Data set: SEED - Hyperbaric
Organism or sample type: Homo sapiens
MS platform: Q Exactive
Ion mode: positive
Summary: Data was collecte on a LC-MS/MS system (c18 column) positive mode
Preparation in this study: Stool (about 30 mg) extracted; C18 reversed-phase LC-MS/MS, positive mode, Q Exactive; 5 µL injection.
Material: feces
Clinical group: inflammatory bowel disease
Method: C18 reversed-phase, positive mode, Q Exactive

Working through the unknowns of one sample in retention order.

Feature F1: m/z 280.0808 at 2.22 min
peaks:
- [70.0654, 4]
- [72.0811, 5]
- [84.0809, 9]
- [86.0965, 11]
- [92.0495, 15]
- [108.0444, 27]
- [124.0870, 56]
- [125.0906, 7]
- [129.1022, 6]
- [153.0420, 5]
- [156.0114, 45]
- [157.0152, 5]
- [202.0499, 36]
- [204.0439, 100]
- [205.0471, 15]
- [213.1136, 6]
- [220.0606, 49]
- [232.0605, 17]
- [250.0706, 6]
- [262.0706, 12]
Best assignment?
Mass differences fit H2O to 262.0706, C2H4O2 to 220.0606. Low-mass fragments fit 124.0870 C6H10N3+, 108.0444 C6H6NO+, 92.0495 C6H6N+, 86.0965 C5H12N+, 84.0809 C5H10N+. No formula scored well. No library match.

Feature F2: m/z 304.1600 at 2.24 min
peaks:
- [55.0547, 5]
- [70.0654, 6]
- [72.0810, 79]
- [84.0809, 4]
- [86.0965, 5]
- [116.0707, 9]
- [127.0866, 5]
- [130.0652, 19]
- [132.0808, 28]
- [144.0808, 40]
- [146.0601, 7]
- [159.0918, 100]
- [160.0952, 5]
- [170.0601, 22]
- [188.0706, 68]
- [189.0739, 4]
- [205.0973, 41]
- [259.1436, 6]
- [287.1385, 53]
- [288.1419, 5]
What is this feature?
Low-mass fragments fit 159.0918 C10H11N2+, 127.0866 C6H11N2O+, 72.0810 C4H10N+, 70.0654 C4H8N+, 55.0547 C4H7+. No formula scored well. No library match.

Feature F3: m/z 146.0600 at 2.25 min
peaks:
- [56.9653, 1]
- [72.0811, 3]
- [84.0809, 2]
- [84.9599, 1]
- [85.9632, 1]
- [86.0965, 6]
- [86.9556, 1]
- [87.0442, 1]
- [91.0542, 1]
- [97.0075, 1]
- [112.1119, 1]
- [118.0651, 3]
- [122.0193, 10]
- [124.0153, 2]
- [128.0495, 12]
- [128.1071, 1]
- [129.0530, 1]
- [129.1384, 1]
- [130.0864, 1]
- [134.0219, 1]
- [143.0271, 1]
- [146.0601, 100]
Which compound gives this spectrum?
Ion formula C9H8NO+; adduct and structure open.

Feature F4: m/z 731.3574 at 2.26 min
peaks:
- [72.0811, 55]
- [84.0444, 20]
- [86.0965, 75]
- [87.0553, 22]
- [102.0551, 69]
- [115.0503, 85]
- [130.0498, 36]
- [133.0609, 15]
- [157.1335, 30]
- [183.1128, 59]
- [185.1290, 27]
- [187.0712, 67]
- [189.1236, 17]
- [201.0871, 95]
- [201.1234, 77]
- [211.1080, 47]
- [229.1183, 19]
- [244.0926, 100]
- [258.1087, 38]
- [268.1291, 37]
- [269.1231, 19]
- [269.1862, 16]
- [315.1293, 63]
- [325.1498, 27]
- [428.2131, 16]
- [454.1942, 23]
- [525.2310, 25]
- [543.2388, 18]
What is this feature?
Likely formula C30H50N8O13 ([M+H]+, ion C30H51N8O13+). Likely class: Polypeptides.
Peaks:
  269.1862 C14H25N2O3+
  269.1231 C10H21O8+
  268.1291 C12H18N3O4+
  244.0926 C9H14N3O5+
  229.1183 C10H17N2O4+
  211.1080 C10H15N2O3+
  201.1234 C9H17N2O3+
  201.0871 C8H13N2O4+
  189.1236 C8H17N2O3+
  187.0712 C7H11N2O4+
  185.1290 C9H17N2O2+
  183.1128 C9H15N2O2+
  157.1335 C8H17N2O+
  133.0609 C4H9N2O3+
  130.0498 C5H8NO3+
  115.0503 C4H7N2O2+
  102.0551 C4H8NO2+
  87.0553 C3H7N2O+
  86.0965 C5H12N+
  84.0444 C4H6NO+
  72.0811 C4H10N+

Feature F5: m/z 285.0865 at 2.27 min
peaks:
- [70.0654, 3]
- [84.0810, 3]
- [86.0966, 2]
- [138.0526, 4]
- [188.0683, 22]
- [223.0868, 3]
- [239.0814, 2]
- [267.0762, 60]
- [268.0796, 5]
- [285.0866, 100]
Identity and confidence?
Likely formula C15H12N2O4 ([M+H]+, ion C15H13N2O4+).
Ranked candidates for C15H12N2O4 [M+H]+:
  Griseoluteic acid, COc1ccc(CO)c2nc3cccc(C(=O)O)c3nc12 (27%)
  5-(2-hydroxyacetyl)-5,10-dihydrophenazine-1-carboxylic acid, O=C(O)c1cccc2c1Nc1ccccc1N2C(=O)CO (4%)
  other (69%)
Peaks:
  285.0866 C15H13N2O4+ (precursor)
  267.0762 C15H11N2O3+ loss of H2O
  239.0814 C14H11N2O2+ loss of CH2O2
  223.0868 C14H11N2O+ loss of CH2O3

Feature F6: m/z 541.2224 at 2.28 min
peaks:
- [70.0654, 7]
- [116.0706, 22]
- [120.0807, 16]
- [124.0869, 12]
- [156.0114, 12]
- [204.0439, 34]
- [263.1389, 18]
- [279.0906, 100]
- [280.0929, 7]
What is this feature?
Low-mass fragments fit 124.0869 C6H10N3+, 120.0807 C8H10N+, 116.0706 C5H10NO2+, 70.0654 C4H8N+. No formula scored well. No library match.

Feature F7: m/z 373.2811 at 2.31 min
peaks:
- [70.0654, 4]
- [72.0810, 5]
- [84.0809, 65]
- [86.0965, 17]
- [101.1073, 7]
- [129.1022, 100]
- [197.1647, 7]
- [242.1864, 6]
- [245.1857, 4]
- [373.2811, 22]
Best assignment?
Tentatively Leu-Lys-Leu, CC(C)CC(N)C(=O)NC(CCCCN)C(=O)NC(CC(C)C)C(=O)O or a related isomer (C18H36N4O4, [M+H]+). Likely class: Polypeptides.
Peaks:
  373.2811 C18H37N4O4+ (precursor)
  245.1857 C12H25N2O3+
  242.1864 C12H24N3O2+
  197.1647 C11H21N2O+
  129.1022 C6H13N2O+
  101.1073 C5H13N2+
  86.0965 C5H12N+
  84.0809 C5H10N+
  72.0810 C4H10N+
  70.0654 C4H8N+

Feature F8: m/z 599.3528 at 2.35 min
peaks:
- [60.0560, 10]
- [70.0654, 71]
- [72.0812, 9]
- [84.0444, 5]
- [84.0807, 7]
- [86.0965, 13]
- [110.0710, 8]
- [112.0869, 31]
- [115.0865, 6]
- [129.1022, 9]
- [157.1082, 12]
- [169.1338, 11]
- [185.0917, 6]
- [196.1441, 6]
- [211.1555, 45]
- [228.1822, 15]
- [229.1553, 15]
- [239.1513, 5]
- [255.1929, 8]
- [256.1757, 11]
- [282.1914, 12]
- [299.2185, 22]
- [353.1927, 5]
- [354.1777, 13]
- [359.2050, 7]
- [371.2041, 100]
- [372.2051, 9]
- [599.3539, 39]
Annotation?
Tentative composition C26H47N8O8+. This ion alone may not settle the call.
Peaks:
  599.3539 C26H47N8O8+ (precursor)
  371.2041 C15H27N6O5+
  354.1777 C15H24N5O5+
  299.2185 C13H27N6O2+
  255.1929 C11H23N6O+
  239.1513 C11H19N4O2+
  229.1553 C11H21N2O3+
  228.1822 C10H22N5O+
  211.1555 C10H19N4O+
  196.1441 C10H18N3O+
  185.0917 C8H13N2O3+
  169.1338 C9H17N2O+
  157.1082 C6H13N4O+
  129.1022 C6H13N2O+
  115.0865 C5H11N2O+
  112.0869 C5H10N3+
  110.0710 C5H8N3+
  86.0965 C5H12N+
  84.0807 C5H10N+
  84.0444 C4H6NO+
  72.0812 C4H10N+
  70.0654 C4H8N+

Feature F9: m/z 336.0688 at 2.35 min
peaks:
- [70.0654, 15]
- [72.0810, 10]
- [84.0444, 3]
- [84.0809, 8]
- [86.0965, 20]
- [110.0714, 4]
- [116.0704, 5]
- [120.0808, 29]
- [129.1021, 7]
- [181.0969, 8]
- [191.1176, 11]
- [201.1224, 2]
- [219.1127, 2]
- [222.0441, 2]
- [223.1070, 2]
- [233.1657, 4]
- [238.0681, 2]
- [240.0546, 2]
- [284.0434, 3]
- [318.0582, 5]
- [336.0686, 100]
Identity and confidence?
Tentatively CC(O)(CC(Nc1cc(C(=O)O)ccc1O)C(=O)O)C(=O)O or a related isomer (C13H15NO8, [M+Na]+). This ion alone may not settle the call.
Peaks:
  336.0686 C13H15NNaO8+ (precursor)
  318.0582 C13H13NNaO7+ loss of H2O
  238.0681 C9H13NNaO5+ loss of C4H2O3
  120.0808 C8H10N+
  116.0704 C5H10NO2+
  86.0965 C5H12N+
  84.0809 C5H10N+
  84.0444 C4H6NO+
  72.0810 C4H10N+
  70.0654 C4H8N+

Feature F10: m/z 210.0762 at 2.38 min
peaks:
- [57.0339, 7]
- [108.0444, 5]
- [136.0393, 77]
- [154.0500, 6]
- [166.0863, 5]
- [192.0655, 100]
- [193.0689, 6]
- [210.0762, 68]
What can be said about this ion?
Likely 2-hydroxy-5-(propanoylamino)benzoic acid, CCC(=O)Nc1ccc(O)c(C(=O)O)c1 (C10H11NO4, [M+H]+). Likely class: Benzene and substituted derivatives.
Ranked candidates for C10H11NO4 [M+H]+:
  2-hydroxy-5-(propanoylamino)benzoic acid, CCC(=O)Nc1ccc(O)c(C(=O)O)c1 (75%)
  5-amino-2-hydroxy-3-propanoylbenzoic acid, CCC(=O)c1cc(N)cc(C(=O)O)c1O (5%)
  other (20%)
Peaks:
  210.0762 C10H12NO4+ (precursor)
  192.0655 C10H10NO3+ loss of H2O
  166.0863 C9H12NO2+ loss of CO2
  154.0500 C7H8NO3+ (*Nc1ccc(O)c(C(=O)O)c1)
  136.0393 C7H6NO2+ loss of C3H6O2
  108.0444 C6H6NO+
  57.0339 C3H5O+

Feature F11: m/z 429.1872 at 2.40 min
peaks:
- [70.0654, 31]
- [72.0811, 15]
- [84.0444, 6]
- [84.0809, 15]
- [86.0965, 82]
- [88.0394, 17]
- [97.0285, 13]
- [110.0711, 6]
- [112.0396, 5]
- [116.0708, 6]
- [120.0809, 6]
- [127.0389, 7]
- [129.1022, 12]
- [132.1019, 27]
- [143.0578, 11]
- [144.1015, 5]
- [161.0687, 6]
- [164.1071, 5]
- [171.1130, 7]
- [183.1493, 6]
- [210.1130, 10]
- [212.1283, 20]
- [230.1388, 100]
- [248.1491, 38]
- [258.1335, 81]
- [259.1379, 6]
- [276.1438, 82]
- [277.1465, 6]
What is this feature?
Low-mass fragments fit 171.1130 C8H15N2O2+, 132.1019 C6H14NO2+, 120.0809 C8H10N+, 116.0708 C5H10NO2+, 112.0396 C5H6NO2+, 110.0711 C5H8N3+, 97.0285 C5H5O2+, 88.0394 C3H6NO2+, 86.0965 C5H12N+, 84.0809 C5H10N+, 84.0444 C4H6NO+, 72.0811 C4H10N+, 70.0654 C4H8N+. Ranked ion formulas (unconfirmed): C19H29N2O9+, score 0.41; C20H33N2O4S2+, score 0.10. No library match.

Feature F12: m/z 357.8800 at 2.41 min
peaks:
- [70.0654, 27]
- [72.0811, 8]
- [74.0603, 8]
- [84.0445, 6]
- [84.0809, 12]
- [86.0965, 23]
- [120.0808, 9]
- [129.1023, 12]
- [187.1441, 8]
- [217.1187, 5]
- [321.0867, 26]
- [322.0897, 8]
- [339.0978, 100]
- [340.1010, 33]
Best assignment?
Low-mass fragments fit 129.1023 C6H13N2O+, 120.0808 C8H10N+, 86.0965 C5H12N+, 84.0809 C5H10N+, 84.0445 C4H6NO+, 74.0603 C3H8NO+, 72.0811 C4H10N+, 70.0654 C4H8N+. No formula scored well. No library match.

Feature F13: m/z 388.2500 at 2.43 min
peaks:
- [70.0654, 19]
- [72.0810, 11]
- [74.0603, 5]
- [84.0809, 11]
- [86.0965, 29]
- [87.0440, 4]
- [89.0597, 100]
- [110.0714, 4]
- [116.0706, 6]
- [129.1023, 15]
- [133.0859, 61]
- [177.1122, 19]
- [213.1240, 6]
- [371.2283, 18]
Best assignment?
Low-mass fragments fit 133.0859 C6H13O3+, 129.1023 C6H13N2O+, 116.0706 C5H10NO2+, 89.0597 C4H9O2+, 86.0965 C5H12N+, 84.0809 C5H10N+, 74.0603 C3H8NO+, 72.0810 C4H10N+, 70.0654 C4H8N+. No formula scored well. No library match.

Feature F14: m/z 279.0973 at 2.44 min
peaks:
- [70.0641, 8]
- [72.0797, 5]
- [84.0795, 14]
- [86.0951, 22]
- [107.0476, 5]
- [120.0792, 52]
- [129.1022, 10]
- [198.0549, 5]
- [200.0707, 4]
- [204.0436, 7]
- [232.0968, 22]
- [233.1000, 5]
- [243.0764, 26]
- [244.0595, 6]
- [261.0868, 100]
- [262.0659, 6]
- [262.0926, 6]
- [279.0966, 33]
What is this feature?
Likely formula C13H14N2O5 ([M+H]+, ion C13H15N2O5+). This scan alone may not settle the call.
Peaks:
  279.0966 C13H15N2O5+ (precursor)
  261.0868 C13H13N2O4+ loss of H2O
  244.0595 C13H10NO4+ loss of H2O + NH3
  243.0764 C13H11N2O3+ loss of 2 H2O
  200.0707 C12H10NO2+ loss of CH5NO3
  198.0549 C12H8NO2+ loss of CH7NO3

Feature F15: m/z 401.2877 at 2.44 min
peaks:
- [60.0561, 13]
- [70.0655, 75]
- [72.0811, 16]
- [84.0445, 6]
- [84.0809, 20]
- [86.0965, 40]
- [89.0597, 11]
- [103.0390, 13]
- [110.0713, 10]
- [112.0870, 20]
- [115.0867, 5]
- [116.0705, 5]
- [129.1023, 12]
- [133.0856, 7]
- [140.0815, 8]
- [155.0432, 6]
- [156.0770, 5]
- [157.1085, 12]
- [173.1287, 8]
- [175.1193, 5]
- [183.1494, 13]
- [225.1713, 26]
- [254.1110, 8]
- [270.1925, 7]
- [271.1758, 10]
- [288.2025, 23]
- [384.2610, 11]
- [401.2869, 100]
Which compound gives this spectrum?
Likely formula C18H36N6O4 ([M+H]+, ion C18H37N6O4+). Likely class: Polypeptides.
Ranked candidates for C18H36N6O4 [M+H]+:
  Arg-Ile-Ile, CCC(C)C(NC(=O)C(NC(=O)C(N)CCCN=C(N)N)C(C)CC)C(=O)O (8%)
  Arg-Ile-Leu, CCC(C)C(NC(=O)C(N)CCCN=C(N)N)C(=O)NC(CC(C)C)C(=O)O (4%)
  Arg-Leu-Ile, CCC(C)C(NC(=O)C(CC(C)C)NC(=O)C(N)CCCN=C(N)N)C(=O)O (4%)
  other (84%)
Peaks:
  401.2869 C18H37N6O4+ (precursor)
  384.2610 C18H34N5O4+ loss of NH3
  288.2025 C12H26N5O3+
  271.1758 C12H23N4O3+
  270.1925 C12H24N5O2+
  225.1713 C11H21N4O+
  183.1494 C10H19N2O+
  175.1193 C6H15N4O2+
  173.1287 C8H17N2O2+
  157.1085 C6H13N4O+
  156.0770 C6H10N3O2+
  140.0815 C6H10N3O+
  129.1023 C6H13N2O+
  116.0705 C5H10NO2+
  115.0867 C5H11N2O+
  112.0870 C5H10N3+
  110.0713 C5H8N3+
  103.0390 C4H7O3+
  86.0965 C5H12N+
  84.0809 C5H10N+
  84.0445 C4H6NO+
  72.0811 C4H10N+
  70.0655 C4H8N+

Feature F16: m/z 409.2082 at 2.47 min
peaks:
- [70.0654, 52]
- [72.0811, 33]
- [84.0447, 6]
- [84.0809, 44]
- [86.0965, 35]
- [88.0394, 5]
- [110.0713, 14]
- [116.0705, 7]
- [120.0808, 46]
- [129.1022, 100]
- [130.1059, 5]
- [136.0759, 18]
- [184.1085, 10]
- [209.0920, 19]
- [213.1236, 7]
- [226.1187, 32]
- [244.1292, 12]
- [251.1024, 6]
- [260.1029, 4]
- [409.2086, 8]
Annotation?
[M+H]+ of C19H28N4O6; probably Asp-Lys-Phe, NCCCCC(NC(=O)C(N)CC(=O)O)C(=O)NC(Cc1ccccc1)C(=O)O or a near isomer. Likely class: Polypeptides.
Ranked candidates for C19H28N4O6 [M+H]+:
  Asp-Lys-Phe, NCCCCC(NC(=O)C(N)CC(=O)O)C(=O)NC(Cc1ccccc1)C(=O)O (76%)
  other (24%)
Peaks:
  409.2086 C19H29N4O6+ (precursor)
  260.1029 C13H14N3O3+
  251.1024 C12H15N2O4+
  244.1292 C10H18N3O4+
  226.1187 C10H16N3O3+
  213.1236 C10H17N2O3+
  209.0920 C10H13N2O3+
  184.1085 C8H14N3O2+
  136.0759 C8H10NO+
  129.1022 C6H13N2O+
  120.0808 C8H10N+
  116.0705 C5H10NO2+
  110.0713 C5H8N3+
  88.0394 C3H6NO2+
  86.0965 C5H12N+
  84.0809 C5H10N+
  84.0447 C4H6NO+
  72.0811 C4H10N+
  70.0654 C4H8N+

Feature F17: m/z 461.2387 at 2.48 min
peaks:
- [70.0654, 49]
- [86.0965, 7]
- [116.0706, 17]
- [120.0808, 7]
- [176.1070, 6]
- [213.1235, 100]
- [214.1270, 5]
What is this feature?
Low-mass fragments fit 120.0808 C8H10N+, 116.0706 C5H10NO2+, 86.0965 C5H12N+, 70.0654 C4H8N+. Ranked ion formulas (unconfirmed): C23H33N4O6+, score 0.40. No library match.

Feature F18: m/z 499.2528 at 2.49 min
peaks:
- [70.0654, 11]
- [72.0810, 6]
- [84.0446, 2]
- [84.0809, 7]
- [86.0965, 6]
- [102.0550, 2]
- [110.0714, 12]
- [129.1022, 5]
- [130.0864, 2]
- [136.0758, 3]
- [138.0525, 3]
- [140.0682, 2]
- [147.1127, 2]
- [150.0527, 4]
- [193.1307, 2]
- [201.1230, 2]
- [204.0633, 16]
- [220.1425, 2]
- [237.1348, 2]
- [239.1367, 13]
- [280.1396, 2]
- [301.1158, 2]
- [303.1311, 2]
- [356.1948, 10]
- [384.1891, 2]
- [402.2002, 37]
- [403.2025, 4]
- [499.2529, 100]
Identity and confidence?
Likely formula C24H36N4O6 ([M+Na]+, ion C24H36N4NaO6+). This ion alone may not settle the call.
Peaks:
  499.2529 C24H36N4NaO6+ (precursor)
  402.2002 C19H29N3NaO5+ loss of C5H7NO
  384.1891 C19H27N3NaO4+
  356.1948 C18H27N3NaO3+
  239.1367 C10H20N2NaO3+
  237.1348 C11H17N4O2+
  220.1425 C10H19N3NaO+
  204.0633 C9H11NNaO3+
  201.1230 C9H17N2O3+
  193.1307 C9H18N2NaO+
  150.0527 C6H9NNaO2+
  147.1127 C6H15N2O2+
  140.0682 C5H11NNaO2+
  138.0525 C5H9NNaO2+
  136.0758 C8H10NO+
  130.0864 C6H12NO2+
  129.1022 C6H13N2O+
  110.0714 C5H8N3+
  102.0550 C4H8NO2+
  86.0965 C5H12N+
  84.0809 C5H10N+
  84.0446 C4H6NO+
  72.0810 C4H10N+
  70.0654 C4H8N+

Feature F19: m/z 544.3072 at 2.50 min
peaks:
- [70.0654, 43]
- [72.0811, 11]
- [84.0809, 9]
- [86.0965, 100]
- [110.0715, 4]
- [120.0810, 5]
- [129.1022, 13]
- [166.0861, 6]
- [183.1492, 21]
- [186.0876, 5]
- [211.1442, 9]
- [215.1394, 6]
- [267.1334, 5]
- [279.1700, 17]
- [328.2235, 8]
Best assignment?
Low-mass fragments fit 129.1022 C6H13N2O+, 86.0965 C5H12N+, 84.0809 C5H10N+, 72.0811 C4H10N+, 70.0654 C4H8N+. No formula scored well. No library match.
